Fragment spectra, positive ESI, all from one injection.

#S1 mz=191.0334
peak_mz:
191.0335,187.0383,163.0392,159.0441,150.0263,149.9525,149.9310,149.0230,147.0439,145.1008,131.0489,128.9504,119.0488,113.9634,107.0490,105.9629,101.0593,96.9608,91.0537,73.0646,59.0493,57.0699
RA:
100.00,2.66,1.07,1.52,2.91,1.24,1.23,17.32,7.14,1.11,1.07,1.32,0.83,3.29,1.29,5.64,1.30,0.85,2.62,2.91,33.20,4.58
Likely formula C10H6O4 ([M+H]+, ion C10H7O4+). Retention 8.3 min.

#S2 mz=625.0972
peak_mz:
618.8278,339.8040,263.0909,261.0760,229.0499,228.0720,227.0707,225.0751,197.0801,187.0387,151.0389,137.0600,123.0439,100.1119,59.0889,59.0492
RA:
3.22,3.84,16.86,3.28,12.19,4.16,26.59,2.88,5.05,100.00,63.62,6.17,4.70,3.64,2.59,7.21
Small ions: 59.0492 C3H7O+. Ranked ion formulas (unconfirmed): C33H21O13+ (82% of fragment height). Retention 8.4 min.

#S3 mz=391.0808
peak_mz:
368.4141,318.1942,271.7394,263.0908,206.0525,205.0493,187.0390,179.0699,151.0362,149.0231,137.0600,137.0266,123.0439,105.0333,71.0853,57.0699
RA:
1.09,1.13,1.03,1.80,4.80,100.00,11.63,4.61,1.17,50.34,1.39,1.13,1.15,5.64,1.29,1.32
Ranked ion formulas (unconfirmed): C14H19N2O9S+ (88% of fragment height). Retention 8.4 min.

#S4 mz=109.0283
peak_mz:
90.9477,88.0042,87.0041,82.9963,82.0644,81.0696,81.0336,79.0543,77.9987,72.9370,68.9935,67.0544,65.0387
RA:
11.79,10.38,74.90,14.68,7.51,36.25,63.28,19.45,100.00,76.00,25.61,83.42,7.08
The ion is C6H5O2+. Much of the strong signal is not assigned to this ion. Retention 8.4 min.

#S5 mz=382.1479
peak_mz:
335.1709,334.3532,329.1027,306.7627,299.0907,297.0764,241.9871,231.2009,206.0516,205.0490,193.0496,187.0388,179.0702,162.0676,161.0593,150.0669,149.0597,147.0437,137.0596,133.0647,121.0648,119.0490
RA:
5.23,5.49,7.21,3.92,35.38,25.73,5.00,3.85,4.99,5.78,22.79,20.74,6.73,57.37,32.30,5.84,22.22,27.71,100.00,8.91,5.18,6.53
[M+NH4]+ of C18H20O8; best candidate, uncertain: guaiacylglycerol-beta-vanillic acid ether, COc1cc(C(O)C(CO)Oc2ccc(C(=O)O)cc2OC)ccc1O. (p = 0.51). Retention 8.4 min.
Peak formulas, by exact mass: 119.0490: C8H7O+; 121.0648: C8H9O+; 133.0647: C9H9O+; 137.0596: C8H9O2+; 147.0437: C9H7O2+; 149.0597: C9H9O2+; 161.0593: C10H9O2+; 179.0702: C10H11O3+; 187.0388: C11H7O3+; 193.0496: C10H9O4+; 205.0490: C11H9O4+; 297.0764: C17H13O5+; 299.0907: C17H15O5+; 329.1027: C18H17O6+
Chance of each structure for C18H20O8 [M+NH4]+: 0.51 guaiacylglycerol-beta-vanillic acid ether, COc1cc(C(O)C(CO)Oc2ccc(C(=O)O)cc2OC)ccc1O; 0.07 COc1cc(C(=O)O)ccc1Oc1ccc(C(O)C(O)CO)cc1OC; 0.42 not listed

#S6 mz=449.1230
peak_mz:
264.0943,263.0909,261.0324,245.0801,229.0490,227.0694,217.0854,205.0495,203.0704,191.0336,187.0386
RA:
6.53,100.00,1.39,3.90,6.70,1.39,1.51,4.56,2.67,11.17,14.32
Ranked ion formulas (unconfirmed): C25H21O8+ (96% of fragment height). Retention 8.4 min.

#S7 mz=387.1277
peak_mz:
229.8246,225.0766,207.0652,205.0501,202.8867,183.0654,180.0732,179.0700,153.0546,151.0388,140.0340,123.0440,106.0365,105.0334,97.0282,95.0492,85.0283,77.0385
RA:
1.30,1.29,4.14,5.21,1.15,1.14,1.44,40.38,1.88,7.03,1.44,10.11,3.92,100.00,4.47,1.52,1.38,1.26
Tentatively COC1C(C(=O)O)OC(OCC(O)COC(=O)c2ccccc2)C(O)C1O or a related isomer (C17H22O10, [M+H]+). (p = 0.64). Retention 8.6 min.
Peak formulas, by exact mass: 97.0282: C5H5O2+; 105.0334: C7H5O+; 123.0440: C7H7O2+; 151.0388: C8H7O3+; 179.0700: C10H11O3+; 205.0501: C11H9O4+; 207.0652: C11H11O4+
Chance of each structure for C17H22O10 [M+H]+: 0.64 COC1C(C(=O)O)OC(OCC(O)COC(=O)c2ccccc2)C(O)C1O; 0.36 not listed

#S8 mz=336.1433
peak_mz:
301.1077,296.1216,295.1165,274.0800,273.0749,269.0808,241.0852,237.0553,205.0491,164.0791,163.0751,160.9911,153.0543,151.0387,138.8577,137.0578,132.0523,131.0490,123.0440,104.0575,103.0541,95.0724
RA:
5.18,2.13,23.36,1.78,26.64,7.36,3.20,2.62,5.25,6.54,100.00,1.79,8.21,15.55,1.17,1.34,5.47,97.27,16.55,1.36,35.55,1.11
Best ion formula, uncertain: C17H22NO6+. (p = 0.87). Retention 8.6 min.
Peak formulas, by exact mass: 103.0541: C8H7+; 123.0440: C7H7O2+; 131.0490: C9H7O+; 151.0387: C8H7O3+; 153.0543: C8H9O3+; 163.0751: C10H11O2+; 205.0491: C11H9O4+; 269.0808: C16H13O4+; 273.0749: C15H13O5+; 295.1165: C15H19O6+; 301.1077: C17H17O5+

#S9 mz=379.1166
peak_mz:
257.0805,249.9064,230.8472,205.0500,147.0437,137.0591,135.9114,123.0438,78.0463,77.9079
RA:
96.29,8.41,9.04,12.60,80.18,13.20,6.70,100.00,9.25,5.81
Best ion formula, uncertain: C22H19O6+. (p = 0.83). Retention 8.6 min.
Peak formulas, by exact mass: 123.0438: C7H7O2+; 137.0591: C8H9O2+; 147.0437: C9H7O2+; 205.0500: C11H9O4+; 257.0805: C15H13O4+

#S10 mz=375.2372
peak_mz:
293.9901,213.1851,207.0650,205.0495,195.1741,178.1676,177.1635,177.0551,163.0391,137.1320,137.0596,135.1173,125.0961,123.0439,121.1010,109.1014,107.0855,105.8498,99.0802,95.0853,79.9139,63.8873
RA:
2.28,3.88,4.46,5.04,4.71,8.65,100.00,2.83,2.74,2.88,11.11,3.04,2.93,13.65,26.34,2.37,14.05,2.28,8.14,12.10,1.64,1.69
Tentatively Tsangane L 3-glucoside, CC1=C(CCC(C)O)C(C)(C)CC(OC2OC(CO)C(O)C(O)C2O)C1 or a related isomer (C19H34O7, [M+H]+). Likely class: Prenol lipids. (p = 0.63). Retention 8.6 min.
Peak formulas, by exact mass: 95.0853: C7H11+; 99.0802: C6H11O+; 107.0855: C8H11+; 121.1010: C9H13+; 123.0439: C7H7O2+; 137.0596: C8H9O2+; 177.1635: C13H21+; 195.1741: C13H23O+
Chance of each structure for C19H34O7 [M+H]+: 0.33 Tsangane L 3-glucoside, CC1=C(CCC(C)O)C(C)(C)CC(OC2OC(CO)C(O)C(O)C2O)C1; 0.12 CC1=C(CCC(C)OC2OC(CO)C(O)C(O)C2O)C(C)(C)CC(O)C1; 0.55 not listed

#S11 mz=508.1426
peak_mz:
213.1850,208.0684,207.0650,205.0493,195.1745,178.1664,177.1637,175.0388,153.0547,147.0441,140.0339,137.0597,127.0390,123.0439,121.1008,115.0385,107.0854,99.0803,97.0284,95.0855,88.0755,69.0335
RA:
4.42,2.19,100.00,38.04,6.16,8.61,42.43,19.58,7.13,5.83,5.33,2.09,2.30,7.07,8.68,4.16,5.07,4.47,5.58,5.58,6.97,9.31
Small ions: 107.0854 C8H11+, 95.0855 C7H11+, 88.0755 C4H10NO+. Ranked ion formulas (unconfirmed): C23H26NO12+ (96% of fragment height). Retention 8.6 min.

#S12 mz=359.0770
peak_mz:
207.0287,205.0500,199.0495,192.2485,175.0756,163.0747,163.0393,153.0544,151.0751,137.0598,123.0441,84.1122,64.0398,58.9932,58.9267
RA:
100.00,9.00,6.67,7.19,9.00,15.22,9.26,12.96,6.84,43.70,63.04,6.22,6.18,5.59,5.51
Best ion formula, uncertain: C18H15O8+. (p = 0.81). Retention 8.6 min.
Peak formulas, by exact mass: 123.0441: C7H7O2+; 137.0598: C8H9O2+; 153.0544: C8H9O3+; 163.0393: C9H7O3+; 163.0747: C10H11O2+; 175.0756: C11H11O2+; 205.0500: C11H9O4+; 207.0287: C10H7O5+
Chance of each structure for C18H14O8 [M+H]+: 0.14 O=c1oc2cc(O)c3c(c2cc1O)OC(c1ccc(O)c(O)c1)C(O)C3; 0.86 not listed

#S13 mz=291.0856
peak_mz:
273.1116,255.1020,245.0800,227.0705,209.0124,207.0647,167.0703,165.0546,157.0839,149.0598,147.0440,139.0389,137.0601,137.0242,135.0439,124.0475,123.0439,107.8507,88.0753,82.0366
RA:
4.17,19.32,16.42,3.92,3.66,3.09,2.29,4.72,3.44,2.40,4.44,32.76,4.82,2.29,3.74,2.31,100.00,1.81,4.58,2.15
Likely formula C15H14O6 ([M+H]+, ion C15H15O6+). (p = 0.89). Retention 8.7 min.
Peak formulas, by exact mass: 123.0439: C7H7O2+; 137.0601: C8H9O2+; 139.0389: C7H7O3+; 147.0440: C9H7O2+; 165.0546: C9H9O3+; 245.0800: C14H13O4+
Chance of each structure for C15H14O6 [M+H]+: 0.43 epicatechin, Oc1cc(O)c2c(c1)OC(c1ccc(O)c(O)c1)C(O)C2; 0.03 3`,4,4`,5,7-Pentahydroxyflavan, Oc1cc(O)c2c(c1)OC(c1ccc(O)c(O)c1)CC2O; 0.54 not listed

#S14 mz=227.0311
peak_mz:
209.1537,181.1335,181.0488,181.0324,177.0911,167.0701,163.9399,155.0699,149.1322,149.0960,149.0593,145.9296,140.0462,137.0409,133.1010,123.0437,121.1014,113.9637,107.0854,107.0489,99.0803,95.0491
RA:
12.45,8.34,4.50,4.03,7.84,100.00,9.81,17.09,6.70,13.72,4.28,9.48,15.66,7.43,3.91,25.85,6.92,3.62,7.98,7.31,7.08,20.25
Unknown. Retention 8.7 min.

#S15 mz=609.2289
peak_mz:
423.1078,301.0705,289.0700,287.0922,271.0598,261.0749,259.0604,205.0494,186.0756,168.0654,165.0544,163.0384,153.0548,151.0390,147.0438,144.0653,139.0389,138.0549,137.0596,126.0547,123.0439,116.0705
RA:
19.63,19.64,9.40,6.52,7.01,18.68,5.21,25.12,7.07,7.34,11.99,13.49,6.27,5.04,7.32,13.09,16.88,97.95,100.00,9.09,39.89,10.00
Small ions: 144.0653 C6H10NO3+, 116.0705 C5H10NO2+. Retention 8.7 min.

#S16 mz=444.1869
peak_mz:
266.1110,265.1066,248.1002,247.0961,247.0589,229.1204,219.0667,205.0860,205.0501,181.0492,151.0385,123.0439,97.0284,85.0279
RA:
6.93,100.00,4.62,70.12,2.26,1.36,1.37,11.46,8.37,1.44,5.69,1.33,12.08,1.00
Not annotated. Retention 8.8 min.

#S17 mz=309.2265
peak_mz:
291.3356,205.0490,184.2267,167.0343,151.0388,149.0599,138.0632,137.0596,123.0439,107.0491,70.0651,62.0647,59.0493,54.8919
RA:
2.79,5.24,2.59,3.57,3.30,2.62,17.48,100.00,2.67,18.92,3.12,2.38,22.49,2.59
Small ions: 59.0493 C3H7O+. Ranked ion formulas (unconfirmed): C15H33O6+ (64% of fragment height). Retention 8.8 min.

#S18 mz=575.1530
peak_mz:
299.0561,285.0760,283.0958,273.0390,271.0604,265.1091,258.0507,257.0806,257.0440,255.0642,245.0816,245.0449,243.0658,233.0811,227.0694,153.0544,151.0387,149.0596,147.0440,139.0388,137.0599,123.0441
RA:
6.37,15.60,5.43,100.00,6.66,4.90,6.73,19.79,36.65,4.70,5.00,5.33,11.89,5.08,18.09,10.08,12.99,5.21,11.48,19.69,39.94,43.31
Ranked ion formulas (unconfirmed): C31H27O11+ (100% of fragment height). Retention 8.8 min.

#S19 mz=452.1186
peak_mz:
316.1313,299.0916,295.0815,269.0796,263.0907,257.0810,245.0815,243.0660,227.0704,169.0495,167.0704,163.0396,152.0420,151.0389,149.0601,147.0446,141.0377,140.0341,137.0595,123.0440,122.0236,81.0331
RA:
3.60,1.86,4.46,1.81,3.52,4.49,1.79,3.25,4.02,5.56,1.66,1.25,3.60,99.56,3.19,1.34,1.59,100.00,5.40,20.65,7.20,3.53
Ranked ion formulas (unconfirmed): C20H22NO11+ (97% of fragment height). The first would be C20H18O11 as [M+NH4]+. If C20H22NO11+: main product ions: 295.0815 C14H15O7+, 257.0810 C15H13O4+, 227.0704 C14H11O3+, 169.0495 C8H9O4+, 151.0389 C8H7O3+, 137.0595 C8H9O2+, 123.0440 C7H7O2+. Retention 8.8 min.

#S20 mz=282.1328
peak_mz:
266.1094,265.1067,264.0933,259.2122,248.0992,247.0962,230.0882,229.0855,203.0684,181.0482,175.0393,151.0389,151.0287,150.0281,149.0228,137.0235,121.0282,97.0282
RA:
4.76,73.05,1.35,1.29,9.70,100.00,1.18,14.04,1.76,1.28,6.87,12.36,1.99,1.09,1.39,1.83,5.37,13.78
Best ion formula, uncertain: C14H20NO5+. (p = 0.88). Retention 8.8 min.
Peak formulas, by exact mass: 97.0282: C5H5O2+; 121.0282: C7H5O2+; 151.0389: C8H7O3+; 229.0855: C14H13O3+; 247.0962: C14H15O4+; 265.1067: C14H17O5+

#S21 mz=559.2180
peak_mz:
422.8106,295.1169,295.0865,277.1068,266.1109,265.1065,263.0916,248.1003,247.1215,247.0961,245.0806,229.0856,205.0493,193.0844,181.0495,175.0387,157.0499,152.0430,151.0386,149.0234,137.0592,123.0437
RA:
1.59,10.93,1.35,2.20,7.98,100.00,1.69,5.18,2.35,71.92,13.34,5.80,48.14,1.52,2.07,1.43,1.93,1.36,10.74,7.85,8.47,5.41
Best ion formula, uncertain: C29H35O11+. This scan alone may not settle the call. (p = 0.69). Retention 8.9 min.
Peak formulas, by exact mass: 123.0437: C7H7O2+; 137.0592: C8H9O2+; 149.0234: C8H5O3+; 151.0386: C8H7O3+; 205.0493: C11H9O4+; 229.0856: C14H13O3+; 245.0806: C14H13O4+; 247.0961: C14H15O4+; 265.1065: C14H17O5+; 295.1169: C15H19O6+

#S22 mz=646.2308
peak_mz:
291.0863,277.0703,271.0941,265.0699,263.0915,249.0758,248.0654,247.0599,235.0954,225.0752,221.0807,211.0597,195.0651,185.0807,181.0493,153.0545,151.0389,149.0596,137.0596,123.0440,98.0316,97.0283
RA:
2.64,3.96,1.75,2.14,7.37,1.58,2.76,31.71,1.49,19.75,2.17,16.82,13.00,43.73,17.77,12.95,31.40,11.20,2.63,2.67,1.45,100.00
Tentatively COc1cc(C(=O)OCC2(O)COC(OCC3OC(Oc4cc(OC)c(OC)c(OC)c4)C(O)C(O)C3O)C2O)ccc1O or a related isomer (C28H36O16, [M+NH4]+). Likely class: Tannins. (p = 0.52). Retention 8.9 min.
Peak formulas, by exact mass: 97.0283: C5H5O2+; 149.0596: C9H9O2+; 151.0389: C8H7O3+; 153.0545: C8H9O3+; 181.0493: C9H9O4+; 185.0807: C9H13O4+; 195.0651: C10H11O4+; 211.0597: C10H11O5+; 225.0752: C11H13O5+; 247.0599: C13H11O5+; 263.0915: C14H15O5+
Chance of each structure for C28H36O16 [M+NH4]+: 0.36 COc1cc(C(=O)OCC2(O)COC(OCC3OC(Oc4cc(OC)c(OC)c(OC)c4)C(O)C(O)C3O)C2O)ccc1O; 0.11 COc1cc(C(=O)OCC2(O)COC(OC3C(Oc4cc(OC)c(OC)c(OC)c4)OC(CO)C(O)C3O)C2O)ccc1O; 0.53 not listed

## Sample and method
The study covers: Bacteria, Fungi
Mass spectrometer: Q Exactive Plus
This injection: extract: 50% methanol soak; method: reverse phase LC-MS/MS, Q Exactive Plus; material: wood shavings extract
Project: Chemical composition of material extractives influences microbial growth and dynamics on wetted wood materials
Keywords: metabolomics, built environment, wood
Accession: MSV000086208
